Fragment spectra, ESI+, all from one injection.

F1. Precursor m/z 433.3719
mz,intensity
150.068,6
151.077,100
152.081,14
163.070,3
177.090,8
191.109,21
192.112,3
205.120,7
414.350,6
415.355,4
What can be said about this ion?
Candidate ion formulas, none certain: C28H49O3+ (42% of fragment height). tR 12.6 min.

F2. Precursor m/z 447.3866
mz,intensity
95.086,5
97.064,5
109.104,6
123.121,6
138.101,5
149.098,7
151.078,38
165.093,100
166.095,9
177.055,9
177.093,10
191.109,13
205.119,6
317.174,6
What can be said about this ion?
Small ions: 165.093 C10H13O2+, 149.098 C10H13O+. tR 9.8 min.

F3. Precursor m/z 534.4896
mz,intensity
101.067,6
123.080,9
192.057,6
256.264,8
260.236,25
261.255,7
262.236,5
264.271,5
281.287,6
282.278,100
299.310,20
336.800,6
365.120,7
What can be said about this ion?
Ion formula C34H64NO3+; adduct and structure open. tR 15.8 min.

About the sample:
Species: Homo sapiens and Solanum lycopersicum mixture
MS platform: maXis
Preparation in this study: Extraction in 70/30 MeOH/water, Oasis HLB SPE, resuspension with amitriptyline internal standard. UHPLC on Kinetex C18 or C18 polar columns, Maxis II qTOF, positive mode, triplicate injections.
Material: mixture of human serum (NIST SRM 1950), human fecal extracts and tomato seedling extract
Extract: 70/30 methanol/water, SPE Oasis HLB
Serum percent: 75
Data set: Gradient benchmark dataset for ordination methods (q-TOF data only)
